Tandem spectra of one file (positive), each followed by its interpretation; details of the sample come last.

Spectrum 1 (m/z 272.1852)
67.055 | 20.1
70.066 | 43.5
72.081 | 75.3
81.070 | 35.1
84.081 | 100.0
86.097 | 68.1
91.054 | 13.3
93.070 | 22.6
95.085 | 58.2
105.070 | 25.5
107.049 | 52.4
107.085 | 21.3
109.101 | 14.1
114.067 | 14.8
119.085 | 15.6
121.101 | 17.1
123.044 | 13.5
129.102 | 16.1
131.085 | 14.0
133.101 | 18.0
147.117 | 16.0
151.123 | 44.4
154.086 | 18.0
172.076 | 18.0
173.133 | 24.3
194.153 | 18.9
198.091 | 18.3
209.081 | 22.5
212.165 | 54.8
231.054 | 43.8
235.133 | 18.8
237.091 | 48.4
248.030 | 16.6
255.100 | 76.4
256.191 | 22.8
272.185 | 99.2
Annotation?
Tentative composition C14H26NO4+. This scan alone may not settle the call. RT 2.3 min.
Annotated peaks: 272.185 precursor; 212.165 C12H22NO2+ (loss of C2H4O2); 194.153 C12H20NO+ (loss of C2H6O3); 173.133 C13H17+ (loss of CH9NO4); 154.086 C8H12NO2+; 147.117 C11H15+; 133.101 C10H13+; 131.085 C10H11+; 123.044 C7H7O2+; 119.085 C9H11+; 109.101 C8H13+; 107.085 C8H11+; 107.049 C7H7O+; 105.070 C8H9+; 95.085 C7H11+; 93.070 C7H9+; 91.054 C7H7+; 86.097 C5H12N+; 84.081 C5H10N+; 81.070 C6H9+; 72.081 C4H10N+; 70.066 C4H8N+; 67.055 C5H7+

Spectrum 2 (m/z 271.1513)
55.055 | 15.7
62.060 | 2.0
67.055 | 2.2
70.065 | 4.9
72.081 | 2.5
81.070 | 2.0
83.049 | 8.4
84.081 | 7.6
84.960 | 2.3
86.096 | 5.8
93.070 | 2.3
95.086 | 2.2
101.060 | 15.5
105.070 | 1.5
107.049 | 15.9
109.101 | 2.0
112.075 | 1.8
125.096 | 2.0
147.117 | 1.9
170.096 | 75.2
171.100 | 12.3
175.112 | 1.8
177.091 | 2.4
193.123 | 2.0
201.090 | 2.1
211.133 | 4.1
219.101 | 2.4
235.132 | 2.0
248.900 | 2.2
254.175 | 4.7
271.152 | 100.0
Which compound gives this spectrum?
Tentative composition C17H20NO2+. What was isolated is the M+1 isotope of that ion. RT 2.3 min.

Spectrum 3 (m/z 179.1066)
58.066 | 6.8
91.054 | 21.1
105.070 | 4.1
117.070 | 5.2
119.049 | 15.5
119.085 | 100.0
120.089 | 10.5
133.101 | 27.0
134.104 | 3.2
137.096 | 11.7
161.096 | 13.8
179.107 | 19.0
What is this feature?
C11H15O2+; most likely C11H14O2 as [M+H]+. No structure assigned. RT 2.3 min.
Annotated peaks: 179.107 precursor; 161.096 C11H13O+ (loss of H2O); 137.096 C9H13O+ (loss of C2H2O); 133.101 C10H13+ (loss of CH2O2); 119.085 C9H11+ (loss of C2H4O2); 119.049 C8H7O+ (loss of C3H8O); 117.070 C9H9+ (loss of C2H6O2); 105.070 C8H9+ (loss of C3H6O2); 91.054 C7H7+ (loss of C4H8O2)

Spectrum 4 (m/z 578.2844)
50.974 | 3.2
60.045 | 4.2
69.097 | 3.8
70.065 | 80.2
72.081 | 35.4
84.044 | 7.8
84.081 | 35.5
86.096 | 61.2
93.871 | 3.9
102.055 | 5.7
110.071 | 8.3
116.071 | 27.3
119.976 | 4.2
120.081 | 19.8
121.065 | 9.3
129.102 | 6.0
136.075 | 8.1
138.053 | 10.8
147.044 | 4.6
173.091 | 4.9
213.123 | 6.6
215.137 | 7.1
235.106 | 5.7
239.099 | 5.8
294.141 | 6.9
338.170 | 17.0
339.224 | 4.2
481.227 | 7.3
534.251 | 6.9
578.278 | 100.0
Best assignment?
Small ions: 120.081 C8H10N+, 116.071 C5H10NO2+, 102.055 C4H8NO2+, 86.096 C5H12N+, 84.081 C5H10N+, 84.044 C4H6NO+, 72.081 C4H10N+, 70.065 C4H8N+, 60.045 C2H6NO+. Commonly read as 120.081 (phenylalanine immonium), 86.096 (leucine or isoleucine immonium), 84.081 (lysine or pipecolate immonium), though other structures fit. RT 2.2 min.

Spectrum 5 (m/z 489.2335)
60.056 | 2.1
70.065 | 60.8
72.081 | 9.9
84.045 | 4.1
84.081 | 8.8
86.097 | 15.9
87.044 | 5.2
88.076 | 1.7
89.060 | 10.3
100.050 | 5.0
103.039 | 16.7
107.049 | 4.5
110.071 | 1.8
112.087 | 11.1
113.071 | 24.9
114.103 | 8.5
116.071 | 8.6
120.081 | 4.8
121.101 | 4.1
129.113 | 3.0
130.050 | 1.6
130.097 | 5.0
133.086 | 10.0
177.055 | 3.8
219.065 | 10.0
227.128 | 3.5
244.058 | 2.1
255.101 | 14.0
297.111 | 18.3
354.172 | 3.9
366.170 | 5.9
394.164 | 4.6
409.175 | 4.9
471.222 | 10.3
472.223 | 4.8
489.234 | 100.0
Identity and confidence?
Precursor loses H2O to 471.222. Small ions: 120.081 C8H10N+, 116.071 C5H10NO2+, 113.071 C5H9N2O+, 103.039 C4H7O3+, 89.060 C4H9O2+, 87.044 C4H7O2+, 86.097 C5H12N+, 84.081 C5H10N+, 84.045 C4H6NO+, 72.081 C4H10N+, 70.065 C4H8N+. Commonly read as 89.060 (polyethylene glycol unit), 86.097 (leucine or isoleucine immonium), 70.065 (proline immonium), though other structures fit. Candidate ion formulas, none certain: C24H33N4O7+ 0.18. RT 2.3 min.

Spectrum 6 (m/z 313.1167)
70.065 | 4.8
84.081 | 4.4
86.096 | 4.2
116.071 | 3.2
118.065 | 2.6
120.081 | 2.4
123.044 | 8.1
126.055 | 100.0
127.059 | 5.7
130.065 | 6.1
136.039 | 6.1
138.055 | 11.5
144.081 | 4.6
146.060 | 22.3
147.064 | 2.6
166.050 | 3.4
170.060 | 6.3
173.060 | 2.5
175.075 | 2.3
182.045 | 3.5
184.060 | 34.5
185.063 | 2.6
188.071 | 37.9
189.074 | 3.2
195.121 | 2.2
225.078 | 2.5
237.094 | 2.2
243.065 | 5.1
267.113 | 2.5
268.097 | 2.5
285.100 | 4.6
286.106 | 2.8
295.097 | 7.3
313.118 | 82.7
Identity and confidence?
Tentatively Calipyridone C, Cc1cc(O)cc(=O)n1C(Cc1c[nH]c2ccccc12)C(=O)O (C17H16N2O4, [M+H]+). RT 2.2 min.
Annotated peaks: 313.118 precursor; 243.065 C14H11O4+ (loss of C3H6N2); 188.071 C11H10NO2+; 184.060 C8H10NO4+; 170.060 C11H8NO+; 146.060 C9H8NO+; 144.081 C10H10N+; 138.055 C7H8NO2+; 136.039 C7H6NO2+; 130.065 C9H8N+; 126.055 C6H8NO2+; 123.044 C7H7O2+; 84.081 C5H10N+; 70.065 C4H8N+
Candidates for C17H16N2O4 [M+H]+, with the chance of each: Calipyridone C, Cc1cc(O)cc(=O)n1C(Cc1c[nH]c2ccccc12)C(=O)O 0.51; 2-(2,6-dihydroxyanilino)-3-(1H-indol-3-yl)propanoic acid, O=C(O)C(Cc1c[nH]c2ccccc12)Nc1c(O)cccc1O 0.03; not listed 0.46

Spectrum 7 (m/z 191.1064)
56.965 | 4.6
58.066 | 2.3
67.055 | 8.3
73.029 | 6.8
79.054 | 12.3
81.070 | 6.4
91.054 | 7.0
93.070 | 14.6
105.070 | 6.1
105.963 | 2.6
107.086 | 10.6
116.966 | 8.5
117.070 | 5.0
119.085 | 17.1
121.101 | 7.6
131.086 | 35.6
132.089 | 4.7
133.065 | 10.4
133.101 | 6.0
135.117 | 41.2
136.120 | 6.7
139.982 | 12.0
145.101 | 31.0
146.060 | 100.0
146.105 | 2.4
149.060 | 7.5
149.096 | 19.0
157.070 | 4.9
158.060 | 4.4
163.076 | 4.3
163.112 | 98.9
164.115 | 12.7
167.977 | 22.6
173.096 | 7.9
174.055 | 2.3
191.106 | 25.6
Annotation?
The ion is C12H15O2+. RT 2.2 min.
Annotated peaks: 191.106 precursor; 173.096 C12H13O+ (loss of H2O); 163.112 C11H15O+ (loss of CO); 163.076 C10H11O2+ (loss of C2H4); 149.096 C10H13O+ (loss of C2H2O); 149.060 C9H9O2+ (loss of C3H6); 145.101 C11H13+ (loss of CH2O2); 135.117 C10H15+ (loss of C2O2); 133.101 C10H13+ (loss of C2H2O2); 133.065 C9H9O+ (loss of C3H6O); 131.086 C10H11+ (loss of C2H4O2); 119.085 C9H11+ (loss of C3H4O2); 117.070 C9H9+ (loss of C3H6O2); 107.086 C8H11+ (loss of C4H4O2); 105.070 C8H9+ (loss of C4H6O2); 93.070 C7H9+ (loss of C5H6O2); 91.054 C7H7+; 81.070 C6H9+; 79.054 C6H7+; 73.029 C3H5O2+; 67.055 C5H7+
Candidates, with the chance of each: Ligustilide, CCCC=C1OC(=O)C2=C1CCC=C2 as [M+H]+ 0.18; 2,9-dimethyldeca-2,4,6,8-tetraenedial, CC(C=O)=CC=CC=CC=C(C)C=O as [M+H]+ 0.04; O=C1CC2CCC(=O)C2CC=CCCO1 as [M+H-H2O]+ 0.03; not listed 0.75

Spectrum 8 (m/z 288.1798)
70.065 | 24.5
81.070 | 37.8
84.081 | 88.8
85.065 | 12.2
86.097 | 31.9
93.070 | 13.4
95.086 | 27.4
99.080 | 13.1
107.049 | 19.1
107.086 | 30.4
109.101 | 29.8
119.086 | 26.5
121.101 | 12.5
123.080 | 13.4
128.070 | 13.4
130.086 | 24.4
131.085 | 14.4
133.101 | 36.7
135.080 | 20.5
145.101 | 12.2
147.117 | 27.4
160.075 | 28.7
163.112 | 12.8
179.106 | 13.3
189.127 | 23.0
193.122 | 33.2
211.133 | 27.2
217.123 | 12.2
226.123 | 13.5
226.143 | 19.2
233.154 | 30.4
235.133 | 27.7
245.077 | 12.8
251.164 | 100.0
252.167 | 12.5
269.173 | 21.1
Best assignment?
Tentative composition C14H26NO5+. RT 2.3 min.
Annotated peaks: 235.133 C14H19O3+ (loss of 2 H2O + NH3); 226.143 C12H20NO3+ (loss of C2H6O2); 217.123 C14H17O2+ (loss of H9NO3); 211.133 C12H19O3+ (loss of C2H7NO2); 193.122 C12H17O2+ (loss of C2H9NO3); 189.127 C13H17O+ (loss of CH9NO4); 179.106 C11H15O2+; 163.112 C11H15O+; 147.117 C11H15+; 145.101 C11H13+; 135.080 C9H11O+; 133.101 C10H13+; 131.085 C10H11+; 123.080 C8H11O+; 119.086 C9H11+; 109.101 C8H13+; 107.086 C8H11+; 107.049 C7H7O+; 99.080 C6H11O+; 95.086 C7H11+; 93.070 C7H9+; 85.065 C5H9O+; 81.070 C6H9+

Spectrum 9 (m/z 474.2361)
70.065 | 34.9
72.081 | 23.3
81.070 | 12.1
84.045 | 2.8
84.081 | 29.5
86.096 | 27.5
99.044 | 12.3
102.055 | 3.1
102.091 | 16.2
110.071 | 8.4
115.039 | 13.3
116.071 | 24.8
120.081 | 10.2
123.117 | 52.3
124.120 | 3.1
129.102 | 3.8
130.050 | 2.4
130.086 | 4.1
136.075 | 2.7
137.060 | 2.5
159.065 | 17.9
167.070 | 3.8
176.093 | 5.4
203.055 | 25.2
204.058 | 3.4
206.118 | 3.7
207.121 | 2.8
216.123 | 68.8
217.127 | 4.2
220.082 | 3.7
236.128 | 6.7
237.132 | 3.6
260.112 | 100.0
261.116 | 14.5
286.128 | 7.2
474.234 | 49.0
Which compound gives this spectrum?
Small ions: 123.117 C9H15+, 120.081 C8H10N+, 116.071 C5H10NO2+, 115.039 C5H7O3+, 86.096 C5H12N+, 84.081 C5H10N+, 81.070 C6H9+, 72.081 C4H10N+, 70.065 C4H8N+. Commonly read as 86.096 (leucine or isoleucine immonium), 84.081 (lysine or pipecolate immonium), 70.065 (proline immonium), though other structures fit. Candidate ion formulas, none certain: C22H36NO10+ 0.09. RT 2.3 min.

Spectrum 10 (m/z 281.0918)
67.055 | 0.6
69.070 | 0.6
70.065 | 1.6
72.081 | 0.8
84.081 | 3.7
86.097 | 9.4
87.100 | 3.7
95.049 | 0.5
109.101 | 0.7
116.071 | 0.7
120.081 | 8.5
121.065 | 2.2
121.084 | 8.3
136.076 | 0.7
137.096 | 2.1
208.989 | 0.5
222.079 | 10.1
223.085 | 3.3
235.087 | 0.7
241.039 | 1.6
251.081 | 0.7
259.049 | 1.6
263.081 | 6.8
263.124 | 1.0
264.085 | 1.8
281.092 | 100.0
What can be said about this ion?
C16H13N2O3+; most likely C16H12N2O3 as [M+H]+. No structure assigned. RT 2.2 min.

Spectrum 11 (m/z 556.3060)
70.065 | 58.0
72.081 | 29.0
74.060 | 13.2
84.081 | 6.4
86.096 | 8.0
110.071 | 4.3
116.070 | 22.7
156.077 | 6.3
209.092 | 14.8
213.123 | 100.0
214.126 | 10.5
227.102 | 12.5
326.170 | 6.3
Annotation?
Small ions: 116.070 C5H10NO2+, 86.096 C5H12N+, 84.081 C5H10N+, 74.060 C3H8NO+, 72.081 C4H10N+, 70.065 C4H8N+. Commonly read as 70.065 (proline immonium), though other structures fit. RT 2.3 min.

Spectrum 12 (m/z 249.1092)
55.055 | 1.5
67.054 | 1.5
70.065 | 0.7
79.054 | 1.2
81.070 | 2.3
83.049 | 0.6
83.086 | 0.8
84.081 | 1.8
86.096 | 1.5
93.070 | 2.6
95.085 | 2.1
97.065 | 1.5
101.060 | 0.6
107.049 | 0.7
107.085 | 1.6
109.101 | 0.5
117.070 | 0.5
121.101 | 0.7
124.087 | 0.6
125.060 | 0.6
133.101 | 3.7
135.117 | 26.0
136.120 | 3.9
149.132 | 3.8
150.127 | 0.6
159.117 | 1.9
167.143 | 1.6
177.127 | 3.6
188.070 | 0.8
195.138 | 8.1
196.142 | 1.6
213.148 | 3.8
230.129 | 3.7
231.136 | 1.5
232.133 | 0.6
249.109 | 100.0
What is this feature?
C12H18NaO4+; most likely C12H18O4 as [M+Na]+. No structure assigned. RT 2.3 min.
Annotated peaks: 249.109 precursor; 135.117 C10H15+; 133.101 C10H13+; 107.085 C8H11+; 97.065 C6H9O+; 95.085 C7H11+; 93.070 C7H9+; 81.070 C6H9+; 79.054 C6H7+; 67.054 C5H7+; 55.055 C4H7+

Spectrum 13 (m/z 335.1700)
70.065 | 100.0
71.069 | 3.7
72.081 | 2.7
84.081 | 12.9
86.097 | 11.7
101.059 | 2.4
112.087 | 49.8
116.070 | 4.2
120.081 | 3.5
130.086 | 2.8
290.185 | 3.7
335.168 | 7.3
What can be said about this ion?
Tentative composition C16H23N4O4+. RT 2.3 min.
Annotated peaks: 335.168 precursor; 116.070 C5H10NO2+; 112.087 C5H10N3+; 86.097 C5H12N+; 84.081 C5H10N+; 70.065 C4H8N+

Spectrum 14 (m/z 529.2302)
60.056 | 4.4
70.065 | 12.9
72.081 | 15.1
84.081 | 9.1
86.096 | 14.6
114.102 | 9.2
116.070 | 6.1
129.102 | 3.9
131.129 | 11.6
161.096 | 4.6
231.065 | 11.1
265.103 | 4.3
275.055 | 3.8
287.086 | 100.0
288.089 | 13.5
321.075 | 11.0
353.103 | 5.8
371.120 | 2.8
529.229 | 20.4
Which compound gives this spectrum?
C26H33N4O8+; most likely C26H32N4O8 as [M+H]+. No structure assigned. This scan alone may not settle the call. RT 2.3 min.
Annotated peaks: 529.229 precursor; 353.103 C20H17O6+; 321.075 C19H13O5+; 265.103 C9H17N2O7+; 161.096 C11H13O+; 131.129 C5H15N4+; 116.070 C5H10NO2+; 114.102 C5H12N3+; 86.096 C5H12N+; 84.081 C5H10N+; 72.081 C4H10N+; 70.065 C4H8N+
Candidates for C26H32N4O8 [M+H]+, with the chance of each: NC(Cc1ccccc1)C(=O)NC(CCC(=O)O)C(=O)NC(CO)C(=O)NC(Cc1ccccc1)C(=O)O (in silico) 0.17; not listed 0.83

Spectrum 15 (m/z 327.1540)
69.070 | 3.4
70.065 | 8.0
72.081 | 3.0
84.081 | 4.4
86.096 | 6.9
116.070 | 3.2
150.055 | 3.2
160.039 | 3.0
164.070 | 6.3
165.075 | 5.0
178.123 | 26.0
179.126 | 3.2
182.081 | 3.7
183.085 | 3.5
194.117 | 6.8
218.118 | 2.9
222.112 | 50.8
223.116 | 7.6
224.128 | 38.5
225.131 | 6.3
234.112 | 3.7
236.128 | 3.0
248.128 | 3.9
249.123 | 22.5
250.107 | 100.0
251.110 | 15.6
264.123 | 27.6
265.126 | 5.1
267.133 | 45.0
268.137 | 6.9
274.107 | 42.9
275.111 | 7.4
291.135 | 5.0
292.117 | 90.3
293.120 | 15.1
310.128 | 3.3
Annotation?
Tentative composition C15H23N2O6+. RT 2.3 min.
Annotated peaks: 292.117 C15H18NO5+ (loss of H2O + NH3); 291.135 C15H19N2O4+ (loss of 2 H2O); 274.107 C15H16NO4+ (loss of 2 H2O + NH3); 267.133 C13H19N2O4+ (loss of C2H4O2); 264.123 C14H18NO4+ (loss of CH5NO2); 250.107 C13H16NO4+ (loss of C2H7NO2); 249.123 C13H17N2O3+ (loss of C2H6O3); 224.128 C12H18NO3+; 222.112 C12H16NO3+; 194.117 C11H16NO2+; 178.123 C11H16NO+; 165.075 C6H13O5+; 164.070 C9H10NO2+; 86.096 C5H12N+; 84.081 C5H10N+; 70.065 C4H8N+

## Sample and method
Species: Mus musculus
Mass spectrometer: Q Exactive
Preparation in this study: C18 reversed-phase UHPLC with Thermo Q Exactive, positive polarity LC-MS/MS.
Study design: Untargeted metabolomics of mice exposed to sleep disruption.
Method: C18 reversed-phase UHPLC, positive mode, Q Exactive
Strain: C57BL/6N
Treatment: sleep disruption (group not specified)
Study: ONR MouseStudy
